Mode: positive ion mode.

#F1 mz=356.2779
85.0428 80
95.0509 135
113.1358 100
121.0639 495 C8H9O+
165.0894 245 C10H13O2+ (C10H25NO2 lost)
209.1438 55
216.8685 100
227.0855 90
227.1270 999 C12H19O4+ (C8H19N lost)
227.1569 145
228.1224 180 C11H18NO4+ (C9H20 lost)
231.1189 105
233.1847 125
276.8737 65
314.2874 90
331.3073 215
338.9178 130
339.2424 110
340.1305 55
340.2567 70
354.2915 100
Ion formula probably C20H38NO4+. Eluted at 664 s.

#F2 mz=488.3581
89.0595 125
121.0645 93 C8H9O+
133.0857 72
165.0902 53 C10H13O2+
177.1116 43
233.1882 95 C16H25O+ (*CCOc1ccc(C(C)(C)CC(C)(C)C)cc1)
277.2171 90
321.2452 45
359.2047 325 C18H31O7+ (*c1ccc(OCCOCCOCCOCCOCCOCCO)cc1)
360.2027 46 C17H30NO7+ (C9H20 lost)
471.3305 999 C26H47O7+ (NH3 lost)
472.3364 266
473.3427 44
488.3588 652 C26H50NO7+ (precursor)
Likely CC(C)(C)CC(C)(C)c1ccc(OCCOCCOCCOCCOCCOCCO)cc1 (C26H46O7, [M+NH4]+). Class: Benzene and substituted derivatives. Eluted at 667 s.
Ranked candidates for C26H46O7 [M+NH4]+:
0.76 CC(C)(C)CC(C)(C)c1ccc(OCCOCCOCCOCCOCCOCCO)cc1
0.24 none of these

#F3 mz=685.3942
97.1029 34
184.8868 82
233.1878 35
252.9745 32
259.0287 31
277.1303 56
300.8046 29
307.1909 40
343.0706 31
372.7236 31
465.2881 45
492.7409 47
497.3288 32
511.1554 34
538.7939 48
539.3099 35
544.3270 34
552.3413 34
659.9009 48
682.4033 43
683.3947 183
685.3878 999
Ion formula probably C34H62KO11+. Another ion of the same compound would help confirm this. Eluted at 679 s.

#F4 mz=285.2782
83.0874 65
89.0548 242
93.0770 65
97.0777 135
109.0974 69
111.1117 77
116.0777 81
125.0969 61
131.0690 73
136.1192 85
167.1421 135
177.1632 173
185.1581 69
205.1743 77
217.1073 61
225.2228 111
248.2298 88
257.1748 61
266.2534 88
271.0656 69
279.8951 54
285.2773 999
The ion is C18H37O2+. This scan alone may not settle the call. Eluted at 665 s.

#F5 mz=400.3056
77.0378 35
89.0596 78
93.0703 86 C7H9+
113.1316 31
121.0639 166 C8H9O+
133.0862 102
137.1324 37
147.0816 32
165.0882 87
233.0986 44
233.2030 36
271.1120 33
271.1531 999 C14H23O5+ (C8H19N lost)
272.1569 35
273.1552 35
310.1986 32
383.2812 345 C22H39O5+ (NH3 lost)
383.4323 44
384.2800 96
Tentatively Triton X-45(n=4), CC(C)(C)CC(C)(C)c1ccc(OCCOCCOCCOCCO)cc1 (C22H38O5, [M+NH4]+). Class: Benzene and substituted derivatives. Eluted at 680 s.
Ranked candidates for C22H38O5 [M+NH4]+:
0.65 Triton X-45(n=4), CC(C)(C)CC(C)(C)c1ccc(OCCOCCOCCOCCO)cc1
0.03 CCCCCC(C)(C)c1ccc(OCCOCCOCCOCCO)cc1
0.32 none of these

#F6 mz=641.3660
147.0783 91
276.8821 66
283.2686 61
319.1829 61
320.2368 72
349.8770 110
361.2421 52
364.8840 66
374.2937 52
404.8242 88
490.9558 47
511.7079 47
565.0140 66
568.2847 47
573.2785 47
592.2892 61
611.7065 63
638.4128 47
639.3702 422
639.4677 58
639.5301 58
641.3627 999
Ion formula probably C32H58KO10+. Another ion of the same compound would help confirm this. Eluted at 680 s.

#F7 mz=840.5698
87.0451 49 C4H7O2+
89.0573 177
119.0858 33 C9H11+
121.0644 47 C8H9O+
133.0844 83 C6H13O3+
134.0861 39
135.1151 32 C10H15+
147.0773 44
149.0945 34 C10H13O+
159.1144 43
164.1118 33
165.0933 45
175.0955 51 C8H15O4+
177.1148 98
233.1909 213 C16H25O+
235.1998 34
277.2154 108 C18H29O2+
278.2060 49
287.1406 46 C21H19O+
478.2982 36 C23H44NO9+
823.5627 76
840.5670 999 C42H82NO15+ (precursor)
The ion is C42H82NO15+. This scan alone may not settle the call. Eluted at 661 s.

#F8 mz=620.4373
89.0598 63 C4H9O2+
121.0656 26 C8H9O+
133.0852 67 C6H13O3+
147.0786 24 C10H11O+
165.0925 33
177.1120 58 C8H17O4+
209.1145 13 C12H17O3+
221.1414 16
233.1895 90 C16H25O+
234.1913 27
265.1636 19 C12H25O6+
277.2163 112 C18H29O2+
278.2196 22
309.1867 17
321.2486 14
491.2832 27 C24H43O10+ (C8H19N lost)
561.2856 21
603.4105 288 C32H59O10+ (NH3 lost)
604.4147 140
605.4159 20
618.9246 13
620.4376 999 C32H62NO10+ (precursor)
Tentatively Igepal CA, CC(C)(C)CC(C)(C)c1ccc(OCCOCCOCCOCCOCCOCCOCCOCCOCCO)cc1 (C32H58O10, [M+NH4]+). Class: Benzene and substituted derivatives. Eluted at 684 s.
Ranked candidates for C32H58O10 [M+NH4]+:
0.58 Igepal CA, CC(C)(C)CC(C)(C)c1ccc(OCCOCCOCCOCCOCCOCCOCCOCCOCCO)cc1
0.13 CCCCCCCCc1ccc(OCCOCCOCCOCCOCCOCCOCCOCCOCCO)cc1
0.29 none of these

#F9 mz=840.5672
87.0448 41 C4H7O2+
89.0622 169
121.0605 38
133.0852 105 C6H13O3+
136.1217 44
147.0820 35
177.1136 41
191.1077 30 C12H15O2+
233.1897 188 C16H25O+
234.1913 27
235.1910 38 C12H27O4+
277.2141 91 C18H29O2+
278.2137 74
305.2520 27
309.1881 38 C14H29O7+
321.2404 33 C20H33O3+
363.2761 34
611.3436 33
793.4055 27
823.5410 69 C42H79O15+ (NH3 lost)
824.5542 40
840.5689 999 C42H82NO15+ (precursor)
Ion formula probably C42H82NO15+. Eluted at 660 s.
Ranked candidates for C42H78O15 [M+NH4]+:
0.10 CCCCCCCCc1ccc(OCCOCCOCCOCCOCCOCCOCCOCCOCCOCCOCCOCCOCCOCCO)cc1
0.07 Triton X-100.14, CC(C)(C)CC(C)(C)c1ccc(OCCOCCOCCOCCOCCOCCOCCOCCOCCOCCOCCOCCOCCOCCO)cc1
0.83 none of these

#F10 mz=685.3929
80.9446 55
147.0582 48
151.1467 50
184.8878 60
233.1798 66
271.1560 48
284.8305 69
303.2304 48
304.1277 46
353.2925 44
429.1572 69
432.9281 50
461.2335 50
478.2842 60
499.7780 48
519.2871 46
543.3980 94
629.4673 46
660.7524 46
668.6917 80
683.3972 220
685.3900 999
The ion is C34H62KO11+. Another ion of the same compound would help confirm this. Eluted at 677 s.

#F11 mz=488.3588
89.0594 207
90.0631 45
121.0663 101
133.0846 146
147.0804 75 C10H11O+
165.0905 104 C10H13O2+
177.1187 61
209.1111 80
210.1241 48
221.1424 48
233.1898 238 C16H25O+ (*CCOc1ccc(C(C)(C)CC(C)(C)C)cc1)
234.1921 32
253.1389 39
277.2174 220
316.1844 36
321.2475 55
359.2081 407 C18H31O7+ (*c1ccc(OCCOCCOCCOCCOCCOCCO)cc1)
360.2060 56
471.3317 999 C26H47O7+ (NH3 lost)
472.3300 325
486.2735 48
488.3575 710 C26H50NO7+ (precursor)
Likely CC(C)(C)CC(C)(C)c1ccc(OCCOCCOCCOCCOCCOCCO)cc1 (C26H46O7, [M+NH4]+). Class: Benzene and substituted derivatives. Eluted at 670 s.
Ranked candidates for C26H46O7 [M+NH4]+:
0.75 CC(C)(C)CC(C)(C)c1ccc(OCCOCCOCCOCCOCCOCCO)cc1
0.25 none of these

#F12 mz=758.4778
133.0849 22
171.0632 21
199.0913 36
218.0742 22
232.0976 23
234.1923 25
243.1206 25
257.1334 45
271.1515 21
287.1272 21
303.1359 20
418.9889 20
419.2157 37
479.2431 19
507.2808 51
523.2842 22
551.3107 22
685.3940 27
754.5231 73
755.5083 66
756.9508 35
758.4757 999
Formula: undetermined. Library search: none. Eluted at 669 s.

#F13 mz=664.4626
87.0440 18 C4H7O2+
89.0609 56 C4H9O2+
121.0642 25 C8H9O+
133.0854 90 C6H13O3+
147.0816 19
149.0933 9
165.0906 29 C10H13O2+
177.1140 34
193.1168 16
233.1886 91 C16H25O+
234.1910 19
259.2064 18 C18H27O+
277.2157 85 C18H29O2+
278.2148 29
279.1616 13
321.2459 16
353.2112 13 C23H29O3+
535.3089 28 C26H47O11+ (C8H19N lost)
647.4351 200 C34H63O11+ (NH3 lost)
648.4406 102
649.4443 23
664.4624 999 C34H66NO11+ (precursor)
Tentatively Oxtoxynol-10, CC(C)(C)CC(C)(C)c1ccc(OCCOCCOCCOCCOCCOCCOCCOCCOCCOCCO)cc1 (C34H62O11, [M+NH4]+). Class: Benzene and substituted derivatives. Eluted at 683 s.
Ranked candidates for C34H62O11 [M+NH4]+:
0.60 Oxtoxynol-10, CC(C)(C)CC(C)(C)c1ccc(OCCOCCOCCOCCOCCOCCOCCOCCOCCOCCO)cc1
0.10 CCCCCCCCc1ccc(OCCOCCOCCOCCOCCOCCOCCOCCOCCOCCO)cc1
0.04 CCCCCC(C)(C)c1ccc(OCCOCCOCCOCCOCCOCCOCCOCCOCCOCCO)cc1
0.26 none of these

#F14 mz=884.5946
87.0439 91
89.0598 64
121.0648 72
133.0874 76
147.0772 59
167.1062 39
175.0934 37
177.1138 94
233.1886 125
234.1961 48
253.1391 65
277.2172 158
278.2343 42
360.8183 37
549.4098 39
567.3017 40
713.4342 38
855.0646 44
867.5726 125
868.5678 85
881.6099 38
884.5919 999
Small ions: 89.0598 C4H9O2+, 87.0439 C4H7O2+. Commonly read as 89.0598 (polyethylene glycol unit), though other structures fit. Formula: undetermined. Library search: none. Eluted at 680 s.

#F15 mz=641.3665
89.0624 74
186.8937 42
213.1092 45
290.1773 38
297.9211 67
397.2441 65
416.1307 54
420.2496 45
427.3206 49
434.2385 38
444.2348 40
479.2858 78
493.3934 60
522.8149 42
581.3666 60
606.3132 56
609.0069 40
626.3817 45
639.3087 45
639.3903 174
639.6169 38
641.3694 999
The ion is C32H58KO10+. Another ion of the same compound would help confirm this. Eluted at 678 s.

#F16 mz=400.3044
89.0581 106
113.1344 46
117.0895 60 C6H13O2+
118.0348 48
121.0635 124 C8H9O+
133.0574 51
133.0887 64
147.0746 48
150.0649 71
165.0915 175 C10H13O2+
209.1113 48
227.1253 83 C12H19O4+ (C10H23NO lost)
233.1879 154
234.1925 51
251.1281 78
254.1426 60
271.1526 999 C14H23O5+ (C8H19N lost)
272.1550 85
313.2446 53
383.2785 730 C22H39O5+ (NH3 lost)
384.2807 115
397.7034 51
Tentatively Triton X-45(n=4), CC(C)(C)CC(C)(C)c1ccc(OCCOCCOCCOCCO)cc1 (C22H38O5, [M+NH4]+). Class: Benzene and substituted derivatives. Eluted at 679 s.
Ranked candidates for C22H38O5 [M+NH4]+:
0.66 Triton X-45(n=4), CC(C)(C)CC(C)(C)c1ccc(OCCOCCOCCOCCO)cc1
0.03 CCCCCC(C)(C)c1ccc(OCCOCCOCCOCCO)cc1
0.31 none of these

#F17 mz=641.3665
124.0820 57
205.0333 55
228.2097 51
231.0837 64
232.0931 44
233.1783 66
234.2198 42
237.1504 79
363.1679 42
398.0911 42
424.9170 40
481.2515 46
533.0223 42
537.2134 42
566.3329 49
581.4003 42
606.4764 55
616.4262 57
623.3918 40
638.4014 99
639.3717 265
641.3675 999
The ion is C32H58KO10+. Another ion of the same compound would help confirm this. Eluted at 683 s.

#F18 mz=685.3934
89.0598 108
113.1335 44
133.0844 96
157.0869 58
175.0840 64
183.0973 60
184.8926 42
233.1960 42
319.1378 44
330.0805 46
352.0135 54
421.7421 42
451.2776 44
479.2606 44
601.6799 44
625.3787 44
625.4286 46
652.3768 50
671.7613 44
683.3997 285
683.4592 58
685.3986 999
Small ions: 113.1335 C8H17+, 89.0598 C4H9O2+. Commonly read as 89.0598 (polyethylene glycol unit), though other structures fit. Formula: undetermined. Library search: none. Eluted at 678 s.

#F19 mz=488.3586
89.0590 125
121.0640 79 C8H9O+
133.0861 83
165.0913 110 C10H13O2+
177.1108 76
209.1172 76 C12H17O3+
233.1909 117 C16H25O+ (*CCOc1ccc(C(C)(C)CC(C)(C)C)cc1)
234.1907 32
277.2150 144
278.2126 34
321.2371 44
359.2070 430 C18H31O7+ (*c1ccc(OCCOCCOCCOCCOCCOCCO)cc1)
360.2075 98
471.3323 999 C26H47O7+ (NH3 lost)
472.3330 331
488.3581 957 C26H50NO7+ (precursor)
Likely CC(C)(C)CC(C)(C)c1ccc(OCCOCCOCCOCCOCCOCCO)cc1 (C26H46O7, [M+NH4]+). Class: Benzene and substituted derivatives. Eluted at 669 s.
Ranked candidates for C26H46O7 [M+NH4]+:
0.76 CC(C)(C)CC(C)(C)c1ccc(OCCOCCOCCOCCOCCOCCO)cc1
0.24 none of these

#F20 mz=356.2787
89.0604 138
121.0649 224 C8H9O+
147.0833 83
165.0632 64
165.0817 75
226.8752 77
227.1247 999 C12H19O4+ (C8H19N lost)
228.1353 77
229.1318 66
233.1898 61
331.3011 188
332.3040 86
354.1745 75
354.3089 55
Ion formula probably C20H38NO4+. This scan alone may not settle the call. Eluted at 665 s.

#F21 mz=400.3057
89.0589 175
91.0548 81 C7H7+
100.1087 48
121.0402 44
121.0643 146 C8H9O+
165.0891 195 C10H13O2+
166.0952 76
185.8900 52
233.1897 94
234.1827 53
271.1180 50
271.1535 999 C14H23O5+ (C8H19N lost)
272.1571 155
273.1498 77
277.2069 98
326.7964 61
353.8371 57
367.1398 76
383.2812 641 C22H39O5+ (NH3 lost)
384.2844 85
385.2136 55
400.3031 297 C22H42NO5+ (precursor)
Ion formula probably C22H42NO5+. Eluted at 681 s.

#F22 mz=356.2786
89.0405 51
95.0176 42
97.0976 53
121.0637 146 C8H9O+
147.0777 67
165.0845 168
209.0922 81
210.0969 67
227.1280 999 C12H19O4+ (C8H19N lost)
228.1285 149
255.1426 70
288.9102 65
331.2976 121
332.2972 95
333.3060 59
341.1693 39
354.3118 95
Ion formula probably C20H38NO4+. Eluted at 666 s.

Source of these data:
Sample origin: Citrus sinensis
MS platform: maXis 4G
Study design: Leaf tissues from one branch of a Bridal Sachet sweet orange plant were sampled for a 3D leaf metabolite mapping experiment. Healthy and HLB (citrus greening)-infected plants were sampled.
Run details: material: leaf; extract: ethanol (100%)
Study: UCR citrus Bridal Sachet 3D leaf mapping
